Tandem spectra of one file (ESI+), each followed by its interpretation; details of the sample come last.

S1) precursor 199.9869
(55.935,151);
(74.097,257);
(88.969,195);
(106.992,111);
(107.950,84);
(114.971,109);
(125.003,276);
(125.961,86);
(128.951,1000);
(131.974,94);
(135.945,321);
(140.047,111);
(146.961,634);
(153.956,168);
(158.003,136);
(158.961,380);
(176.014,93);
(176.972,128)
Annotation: Likely inorganic or metal-containing ion. Observed at 124 s.

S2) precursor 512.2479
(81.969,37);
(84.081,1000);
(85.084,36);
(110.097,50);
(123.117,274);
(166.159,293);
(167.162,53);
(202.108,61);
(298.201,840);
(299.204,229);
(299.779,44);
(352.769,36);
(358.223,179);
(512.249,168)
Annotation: Best ion formula, uncertain: C23H39NNaO10+. Another ion of the same compound would help confirm this. Observed at 125 s.
Peaks: 84.081 C5H10N+; 110.097 C7H12N+; 123.117 C9H15+; 166.159 C11H20N+; 202.108 C9H16NO4+; 298.201 C16H28NO4+; 358.223 C18H32NO6+; 512.249 C23H39NNaO10+ (precursor)

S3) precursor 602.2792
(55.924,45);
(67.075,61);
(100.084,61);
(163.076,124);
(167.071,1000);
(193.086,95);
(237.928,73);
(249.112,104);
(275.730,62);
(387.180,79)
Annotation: Ion C28H44NO13+, likely [M+NH4]+ of C28H40O13; structure open. A better scan would help confirm this. Observed at 126 s.
Peaks: 163.076 C10H11O2+; 167.071 C9H11O3+; 193.086 C11H13O3+; 249.112 C14H17O4+
Candidates for C28H40O13 [M+NH4]+, with the chance of each: COc1cc(CC(CO)C(COC2OC(CO)C(O)C(O)C2O)Cc2cc(OC)c(O)c(OC)c2)cc(OC)c1O: 0.23; none of these: 0.77

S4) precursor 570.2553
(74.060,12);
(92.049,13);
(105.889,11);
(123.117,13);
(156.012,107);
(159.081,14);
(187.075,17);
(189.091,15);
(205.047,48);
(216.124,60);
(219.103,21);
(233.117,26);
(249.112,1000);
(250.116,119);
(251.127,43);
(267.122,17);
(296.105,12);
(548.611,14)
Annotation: Ion C27H40NO12+, likely [M+NH4]+ of C27H36O12; structure open. Observed at 127 s.
Peaks: 216.124 C10H18NO4+; 249.112 C14H17O4+; 251.127 C14H19O4+
Candidates for C27H36O12 [M+NH4]+, with the chance of each: Lyoniside, COc1cc(C2c3c(cc(OC)c(O)c3OC)CC(CO)C2COC2OCC(O)C(O)C2O)cc(OC)c1O: 0.30; none of these: 0.70

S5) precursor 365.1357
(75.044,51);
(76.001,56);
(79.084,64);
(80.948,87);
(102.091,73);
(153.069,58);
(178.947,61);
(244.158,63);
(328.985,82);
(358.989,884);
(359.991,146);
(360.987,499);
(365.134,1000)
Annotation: The ion is C20H22NaO5+. Another ion of the same compound would help confirm this. Some main peaks are unassigned, so the spectrum may be mixed. Observed at 127 s.

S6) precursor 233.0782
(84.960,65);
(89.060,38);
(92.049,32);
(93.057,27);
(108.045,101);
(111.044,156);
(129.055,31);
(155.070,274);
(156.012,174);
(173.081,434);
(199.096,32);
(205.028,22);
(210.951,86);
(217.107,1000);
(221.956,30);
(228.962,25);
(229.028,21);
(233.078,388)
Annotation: The ion is C11H14NaO4+. Another ion of the same compound would help confirm this. Some main peaks are unassigned, so the spectrum may be mixed. Observed at 128 s.

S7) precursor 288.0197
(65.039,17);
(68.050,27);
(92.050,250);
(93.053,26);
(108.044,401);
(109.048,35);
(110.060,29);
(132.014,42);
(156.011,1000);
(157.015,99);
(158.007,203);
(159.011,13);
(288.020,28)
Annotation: Tentatively Cc1onc(NS(=O)(=O)c2ccc(N)cc2)c1Cl (C10H10ClN3O3S, [M+H]+). Observed at 128 s.
Peaks: 92.050 C6H6N+; 108.044 C6H6NO+; 156.011 C6H6NO2S+; 288.020 C10H11ClN3O3S+ (precursor)
Candidates for C10H10ClN3O3S [M+H]+, with the chance of each: Cc1onc(NS(=O)(=O)c2ccc(N)cc2)c1Cl: 0.67; none of these: 0.33

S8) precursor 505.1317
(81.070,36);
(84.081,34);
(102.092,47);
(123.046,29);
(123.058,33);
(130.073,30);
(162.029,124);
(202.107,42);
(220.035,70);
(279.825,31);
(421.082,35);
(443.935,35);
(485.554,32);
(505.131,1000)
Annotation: Small ions: 102.092 C5H12NO+, 84.081 C5H10N+, 81.070 C6H9+. Formula: undetermined. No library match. Observed at 128 s.

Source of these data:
MS platform: Q Exactive
Sample: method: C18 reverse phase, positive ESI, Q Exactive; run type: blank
